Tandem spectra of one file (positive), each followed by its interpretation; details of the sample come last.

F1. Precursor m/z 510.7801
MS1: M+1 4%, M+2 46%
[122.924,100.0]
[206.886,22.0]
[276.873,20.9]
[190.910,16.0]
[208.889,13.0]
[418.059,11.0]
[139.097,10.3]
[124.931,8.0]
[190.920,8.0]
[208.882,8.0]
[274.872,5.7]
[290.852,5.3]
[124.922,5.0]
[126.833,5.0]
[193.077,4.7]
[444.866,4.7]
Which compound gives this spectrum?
Reads as inorganic or metal-containing ion. Elutes at 45 s. CE 10.

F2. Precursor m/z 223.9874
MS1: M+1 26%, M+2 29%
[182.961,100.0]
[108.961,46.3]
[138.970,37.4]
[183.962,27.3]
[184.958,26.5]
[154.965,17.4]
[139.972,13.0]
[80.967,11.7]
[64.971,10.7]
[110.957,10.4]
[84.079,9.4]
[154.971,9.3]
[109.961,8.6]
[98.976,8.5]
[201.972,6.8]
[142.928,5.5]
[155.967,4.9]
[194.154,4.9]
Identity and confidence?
Reads as inorganic or metal-containing ion. Elutes at 43 s. CE 10.

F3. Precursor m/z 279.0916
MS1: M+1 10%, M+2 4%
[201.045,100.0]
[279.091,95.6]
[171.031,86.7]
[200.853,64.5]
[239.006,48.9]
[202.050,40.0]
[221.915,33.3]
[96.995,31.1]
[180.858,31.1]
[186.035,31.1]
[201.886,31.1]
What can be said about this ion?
[M+H]+ of C18H15OP; best candidate, uncertain: Triphenylphosphine oxide, O=P(c1ccccc1)(c1ccccc1)c1ccccc1. Much of the strong signal is not assigned to this ion. Elutes at 15 s. CE 10.

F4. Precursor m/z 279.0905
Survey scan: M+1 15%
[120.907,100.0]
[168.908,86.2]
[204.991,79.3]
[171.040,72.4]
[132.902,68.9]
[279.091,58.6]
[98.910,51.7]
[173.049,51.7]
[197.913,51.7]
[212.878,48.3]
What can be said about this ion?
Tentative composition C18H16OP+. Much of the strong signal is not assigned to this ion. Elutes at 36 s. CE 10.

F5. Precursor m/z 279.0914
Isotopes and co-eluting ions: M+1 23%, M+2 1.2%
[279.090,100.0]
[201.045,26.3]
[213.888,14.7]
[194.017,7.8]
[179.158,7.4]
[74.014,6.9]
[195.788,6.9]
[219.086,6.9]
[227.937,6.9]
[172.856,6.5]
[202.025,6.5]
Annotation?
[M+H]+ of C18H15OP; best candidate, uncertain: Triphenylphosphine oxide, O=P(c1ccccc1)(c1ccccc1)c1ccccc1. Elutes at 27 s. CE 10.

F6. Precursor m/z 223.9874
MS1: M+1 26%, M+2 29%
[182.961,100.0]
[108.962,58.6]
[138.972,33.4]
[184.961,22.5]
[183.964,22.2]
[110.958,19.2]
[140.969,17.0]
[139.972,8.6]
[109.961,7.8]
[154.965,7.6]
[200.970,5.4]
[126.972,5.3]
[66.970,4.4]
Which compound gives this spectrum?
Reads as inorganic or metal-containing ion. Elutes at 42 s. CE 10.

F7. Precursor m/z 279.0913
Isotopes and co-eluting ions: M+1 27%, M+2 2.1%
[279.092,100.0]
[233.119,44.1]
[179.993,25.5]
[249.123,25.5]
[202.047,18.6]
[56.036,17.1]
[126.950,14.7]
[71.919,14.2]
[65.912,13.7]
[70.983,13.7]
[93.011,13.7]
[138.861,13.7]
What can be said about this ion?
Tentative composition C18H16OP+. A better scan would help confirm this. Much of the strong signal is not assigned to this ion. Elutes at 3 s. CE 10.

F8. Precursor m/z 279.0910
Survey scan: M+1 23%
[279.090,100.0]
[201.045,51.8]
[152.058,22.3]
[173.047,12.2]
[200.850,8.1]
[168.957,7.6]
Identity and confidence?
Tentatively Triphenylphosphine oxide, O=P(c1ccccc1)(c1ccccc1)c1ccccc1 or a related isomer (C18H15OP, [M+H]+). Likely class: Benzene and substituted derivatives. Elutes at 10 s. CE 10.
Ranked candidates for C18H15OP [M+H]+: Triphenylphosphine oxide, O=P(c1ccccc1)(c1ccccc1)c1ccccc1 0.32; 2-diphenylphosphanylphenol, Oc1ccccc1P(c1ccccc1)c1ccccc1 0.07; 3-diphenylphosphanylphenol, Oc1cccc(P(c2ccccc2)c2ccccc2)c1 0.03; none of these 0.58
Peaks: 279.090: C18H16OP+ precursor; 201.045: C12H10OP+ (C6H6 lost)

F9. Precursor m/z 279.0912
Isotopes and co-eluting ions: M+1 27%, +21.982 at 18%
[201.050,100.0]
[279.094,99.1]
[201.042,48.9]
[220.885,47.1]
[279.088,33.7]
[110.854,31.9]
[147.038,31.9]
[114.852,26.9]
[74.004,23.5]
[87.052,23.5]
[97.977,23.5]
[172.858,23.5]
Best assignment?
Composition C18H16OP+; not identified further. A better scan would help confirm this. Much of the strong signal is not assigned to this ion. Elutes at 25 s. CE 10.

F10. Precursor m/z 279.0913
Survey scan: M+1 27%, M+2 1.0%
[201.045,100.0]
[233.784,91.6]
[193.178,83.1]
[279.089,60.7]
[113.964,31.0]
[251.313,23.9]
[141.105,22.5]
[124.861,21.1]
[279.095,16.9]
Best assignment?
[M+H]+ of C18H15OP; best candidate, uncertain: Triphenylphosphine oxide, O=P(c1ccccc1)(c1ccccc1)c1ccccc1. Much of the strong signal is not assigned to this ion. Elutes at 8 s. CE 10.

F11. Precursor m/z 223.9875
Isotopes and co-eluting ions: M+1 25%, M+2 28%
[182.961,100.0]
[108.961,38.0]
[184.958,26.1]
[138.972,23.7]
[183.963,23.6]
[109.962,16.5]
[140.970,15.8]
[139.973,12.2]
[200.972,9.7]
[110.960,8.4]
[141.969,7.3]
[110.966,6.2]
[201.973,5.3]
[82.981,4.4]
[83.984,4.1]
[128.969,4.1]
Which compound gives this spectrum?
Reads as inorganic or metal-containing ion. Elutes at 39 s. CE 10.

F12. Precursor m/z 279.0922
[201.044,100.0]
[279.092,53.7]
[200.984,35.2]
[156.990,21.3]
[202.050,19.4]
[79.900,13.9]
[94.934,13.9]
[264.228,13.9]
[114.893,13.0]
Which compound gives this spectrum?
[M+H]+ of C18H15OP; best candidate, uncertain: Triphenylphosphine oxide, O=P(c1ccccc1)(c1ccccc1)c1ccccc1. Elutes at 16 s. CE 10.

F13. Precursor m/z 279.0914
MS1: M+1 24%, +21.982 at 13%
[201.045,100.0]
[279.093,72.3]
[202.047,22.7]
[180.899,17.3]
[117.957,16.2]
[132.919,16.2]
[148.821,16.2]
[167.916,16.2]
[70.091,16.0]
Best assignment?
[M+H]+ of C18H15OP; best candidate, uncertain: Triphenylphosphine oxide, O=P(c1ccccc1)(c1ccccc1)c1ccccc1. Elutes at 37 s. CE 10.

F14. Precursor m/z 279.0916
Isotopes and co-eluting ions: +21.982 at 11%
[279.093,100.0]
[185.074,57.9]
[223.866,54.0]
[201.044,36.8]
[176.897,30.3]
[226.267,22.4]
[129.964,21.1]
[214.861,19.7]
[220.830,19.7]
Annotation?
Tentative composition C18H16OP+. Much of the strong signal is not assigned to this ion. Elutes at 37 s. CE 10.

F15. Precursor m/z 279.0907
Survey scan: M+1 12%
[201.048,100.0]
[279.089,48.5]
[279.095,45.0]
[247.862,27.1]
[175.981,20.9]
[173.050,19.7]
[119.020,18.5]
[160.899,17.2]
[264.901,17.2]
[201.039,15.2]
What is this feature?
Tentative composition C18H16OP+. Elutes at 22 s. CE 10.

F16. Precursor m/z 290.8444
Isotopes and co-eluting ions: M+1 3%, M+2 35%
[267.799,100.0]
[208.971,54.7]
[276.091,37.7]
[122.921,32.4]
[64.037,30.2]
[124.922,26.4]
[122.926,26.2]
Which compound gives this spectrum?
Reads as inorganic or metal-containing ion. A better scan would help confirm this. Elutes at 46 s. CE 10.

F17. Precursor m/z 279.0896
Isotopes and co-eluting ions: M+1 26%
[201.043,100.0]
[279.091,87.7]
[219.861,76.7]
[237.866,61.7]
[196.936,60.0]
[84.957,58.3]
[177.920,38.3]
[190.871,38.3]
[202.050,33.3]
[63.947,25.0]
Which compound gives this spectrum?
Composition C18H16OP+; not identified further. A better scan would help confirm this. Much of the strong signal is not assigned to this ion. Elutes at 12 s. CE 10.

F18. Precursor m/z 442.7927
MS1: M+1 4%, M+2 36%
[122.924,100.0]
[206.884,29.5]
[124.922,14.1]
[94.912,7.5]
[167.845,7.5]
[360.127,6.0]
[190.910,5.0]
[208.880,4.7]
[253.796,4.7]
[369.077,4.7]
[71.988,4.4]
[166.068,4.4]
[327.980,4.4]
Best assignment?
Reads as inorganic or metal-containing ion. Elutes at 46 s. CE 10.

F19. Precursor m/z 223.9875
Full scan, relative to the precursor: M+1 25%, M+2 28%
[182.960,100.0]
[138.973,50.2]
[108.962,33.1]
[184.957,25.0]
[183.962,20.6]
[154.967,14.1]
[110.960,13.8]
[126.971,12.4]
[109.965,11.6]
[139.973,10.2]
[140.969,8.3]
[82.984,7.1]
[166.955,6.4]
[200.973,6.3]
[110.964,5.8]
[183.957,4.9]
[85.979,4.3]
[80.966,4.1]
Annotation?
Reads as inorganic or metal-containing ion. Elutes at 39 s. CE 10.

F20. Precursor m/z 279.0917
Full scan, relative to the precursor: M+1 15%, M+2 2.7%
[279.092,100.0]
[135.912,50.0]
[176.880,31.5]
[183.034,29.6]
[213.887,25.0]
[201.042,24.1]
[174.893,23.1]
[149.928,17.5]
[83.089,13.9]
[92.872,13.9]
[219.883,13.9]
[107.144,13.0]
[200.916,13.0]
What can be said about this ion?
Tentative composition C18H16OP+. A better scan would help confirm this. Much of the strong signal is not assigned to this ion. Elutes at 23 s. CE 10.

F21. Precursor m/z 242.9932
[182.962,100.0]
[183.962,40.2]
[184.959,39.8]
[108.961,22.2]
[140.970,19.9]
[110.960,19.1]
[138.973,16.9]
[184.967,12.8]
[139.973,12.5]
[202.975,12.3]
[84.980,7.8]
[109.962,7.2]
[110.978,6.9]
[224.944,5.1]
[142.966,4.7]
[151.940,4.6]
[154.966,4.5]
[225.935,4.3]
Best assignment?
Reads as inorganic or metal-containing ion. The spectrum may be mixed. Elutes at 39 s. CE 10.

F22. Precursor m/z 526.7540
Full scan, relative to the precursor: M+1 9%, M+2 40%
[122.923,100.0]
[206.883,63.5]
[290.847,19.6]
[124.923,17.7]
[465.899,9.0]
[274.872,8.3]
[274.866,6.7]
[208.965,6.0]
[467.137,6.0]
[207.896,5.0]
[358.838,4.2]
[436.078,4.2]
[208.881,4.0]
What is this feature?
Reads as inorganic or metal-containing ion. Elutes at 46 s. CE 10.

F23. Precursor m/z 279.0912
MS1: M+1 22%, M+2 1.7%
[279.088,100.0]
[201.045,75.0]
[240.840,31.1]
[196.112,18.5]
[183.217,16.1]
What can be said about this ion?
Tentatively Triphenylphosphine oxide, O=P(c1ccccc1)(c1ccccc1)c1ccccc1 or a related isomer (C18H15OP, [M+H]+). Likely class: Benzene and substituted derivatives. Elutes at 17 s. CE 10.
Ranked candidates for C18H15OP [M+H]+: Triphenylphosphine oxide, O=P(c1ccccc1)(c1ccccc1)c1ccccc1 0.32; none of these 0.68
Peaks: 201.045: C12H10OP+ (C6H6 lost)

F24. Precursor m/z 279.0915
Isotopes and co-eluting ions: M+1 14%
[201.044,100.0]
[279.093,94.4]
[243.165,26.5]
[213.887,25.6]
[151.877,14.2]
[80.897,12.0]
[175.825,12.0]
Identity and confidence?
Tentative composition C18H16OP+. A better scan would help confirm this. Much of the strong signal is not assigned to this ion. Elutes at 16 s. CE 10.

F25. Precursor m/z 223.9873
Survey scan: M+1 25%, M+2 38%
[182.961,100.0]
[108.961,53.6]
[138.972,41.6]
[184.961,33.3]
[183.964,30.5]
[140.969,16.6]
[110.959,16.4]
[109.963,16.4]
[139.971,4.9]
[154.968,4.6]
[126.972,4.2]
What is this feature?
Reads as inorganic or metal-containing ion. Elutes at 40 s. CE 10.

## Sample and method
Acquired on: Waters SYNAPT G2-S
